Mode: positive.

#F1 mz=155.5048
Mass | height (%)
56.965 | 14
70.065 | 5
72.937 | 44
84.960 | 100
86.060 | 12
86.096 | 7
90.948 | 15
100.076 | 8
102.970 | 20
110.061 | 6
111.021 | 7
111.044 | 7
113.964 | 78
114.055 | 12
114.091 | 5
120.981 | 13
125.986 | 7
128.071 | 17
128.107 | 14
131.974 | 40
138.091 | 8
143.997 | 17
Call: Likely inorganic or metal-containing ion. This scan alone may not settle the call. Confidence 0.78. Observed at 2.3 min.

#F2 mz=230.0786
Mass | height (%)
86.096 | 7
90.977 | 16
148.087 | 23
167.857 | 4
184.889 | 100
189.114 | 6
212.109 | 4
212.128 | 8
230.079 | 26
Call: Low-mass fragments fit 148.087 C8H10N3+, 86.096 C5H12N+. Observed at 8.6 min.

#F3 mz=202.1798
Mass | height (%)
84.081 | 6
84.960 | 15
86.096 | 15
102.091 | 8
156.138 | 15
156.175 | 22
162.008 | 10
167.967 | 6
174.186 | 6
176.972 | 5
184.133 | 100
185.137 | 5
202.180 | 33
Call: Ion C11H24NO2+, likely [M+H]+ of C11H23NO2; structure open. Much of the strong signal is not assigned to this ion. Observed at 6.3 min.

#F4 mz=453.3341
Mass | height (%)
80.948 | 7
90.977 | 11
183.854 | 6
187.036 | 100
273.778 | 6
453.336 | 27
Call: Best ion formula, uncertain: C28H46NaO3+. Another ion of the same compound would help confirm this. Confidence 0.69. Observed at 9.3 min.
Fragment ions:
- 187.036 C9H8NaO3+
- 453.336 precursor

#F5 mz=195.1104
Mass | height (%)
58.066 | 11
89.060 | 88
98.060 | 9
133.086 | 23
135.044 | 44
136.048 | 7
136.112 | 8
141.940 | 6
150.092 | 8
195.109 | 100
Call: Low-mass fragments fit 133.086 C6H13O3+, 98.060 C5H8NO+, 89.060 C4H9O2+, 58.066 C3H8N+. Observed at 9.3 min.

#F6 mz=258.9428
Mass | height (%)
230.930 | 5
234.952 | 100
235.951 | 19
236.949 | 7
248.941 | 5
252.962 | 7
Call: Likely inorganic or metal-containing ion. Confidence 0.80. Observed at 4.1 min.

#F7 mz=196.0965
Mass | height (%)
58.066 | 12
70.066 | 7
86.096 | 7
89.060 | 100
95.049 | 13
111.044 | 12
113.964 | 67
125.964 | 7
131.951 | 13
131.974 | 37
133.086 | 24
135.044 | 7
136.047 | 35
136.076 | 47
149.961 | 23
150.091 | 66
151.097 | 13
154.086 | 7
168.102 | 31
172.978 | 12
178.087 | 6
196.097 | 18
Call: Ion C10H14NO3+, likely [M+H]+ of C10H13NO3; structure open. Confidence 0.74. Observed at 7.3 min.
Fragment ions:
- 58.066 C3H8N+ (loss of C7H6O3)
- 70.066 C4H8N+ (loss of C6H6O3)
- 89.060 C4H9O2+ (loss of C6H5NO)
- 95.049 C6H7O+ (loss of C4H7NO2)
- 111.044 C6H7O2+ (loss of C4H7NO)
- 135.044 C8H7O2+ (loss of C2H7NO)
- 136.076 C8H10NO+ (loss of C2H4O2)
- 150.091 C9H12NO+ (loss of CH2O2)
- 154.086 C8H12NO2+ (loss of C2H2O)
- 168.102 C9H14NO2+ (loss of CO)
- 178.087 C10H12NO2+ (loss of H2O)
- 196.097 precursor

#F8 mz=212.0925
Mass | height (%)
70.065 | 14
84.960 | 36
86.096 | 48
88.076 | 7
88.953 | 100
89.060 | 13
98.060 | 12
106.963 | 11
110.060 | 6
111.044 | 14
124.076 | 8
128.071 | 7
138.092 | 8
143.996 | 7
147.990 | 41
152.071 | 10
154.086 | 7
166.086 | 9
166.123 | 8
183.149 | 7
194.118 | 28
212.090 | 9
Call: Best ion formula, uncertain: C10H14NO4+. This scan alone may not settle the call. Observed at 7.2 min.

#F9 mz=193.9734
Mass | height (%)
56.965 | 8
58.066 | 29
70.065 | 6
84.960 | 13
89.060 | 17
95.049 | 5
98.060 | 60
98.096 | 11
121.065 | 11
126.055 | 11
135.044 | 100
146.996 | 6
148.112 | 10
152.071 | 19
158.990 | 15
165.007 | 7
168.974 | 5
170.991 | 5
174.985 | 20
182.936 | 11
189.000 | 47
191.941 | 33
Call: No annotation. Observed at 0.4 min.

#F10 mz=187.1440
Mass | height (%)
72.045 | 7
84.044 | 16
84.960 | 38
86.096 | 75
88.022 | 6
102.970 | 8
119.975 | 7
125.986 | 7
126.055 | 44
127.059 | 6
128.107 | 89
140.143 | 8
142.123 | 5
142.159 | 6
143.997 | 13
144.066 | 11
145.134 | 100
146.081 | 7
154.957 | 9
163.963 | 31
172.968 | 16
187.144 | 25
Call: Ion C9H19N2O2+, likely [M+H]+ of C9H18N2O2; structure open. Class: Carboxylic acids and derivatives. Confidence 0.90. Observed at 6.6 min.
Fragment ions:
- 72.045 C3H6NO+ (loss of C6H13NO)
- 84.044 C4H6NO+ (loss of C5H13NO)
- 86.096 C5H12N+ (loss of C4H7NO2)
- 128.107 C7H14NO+ (loss of C2H5NO)
- 142.123 C8H16NO+ (loss of CH3NO)
- 145.134 C7H17N2O+ (loss of C2H2O)
- 187.144 precursor
Chance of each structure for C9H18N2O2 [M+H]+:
- N-(5-acetamidopentyl)acetamide, CC(=O)NCCCCCNC(C)=O, p=0.23
- none of these, p=0.77

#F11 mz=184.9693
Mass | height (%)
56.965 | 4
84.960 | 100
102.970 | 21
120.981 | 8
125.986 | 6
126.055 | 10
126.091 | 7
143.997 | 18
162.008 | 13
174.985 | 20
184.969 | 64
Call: Unknown. Observed at 1.9 min.

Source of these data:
Acquired on: Q Exactive
Study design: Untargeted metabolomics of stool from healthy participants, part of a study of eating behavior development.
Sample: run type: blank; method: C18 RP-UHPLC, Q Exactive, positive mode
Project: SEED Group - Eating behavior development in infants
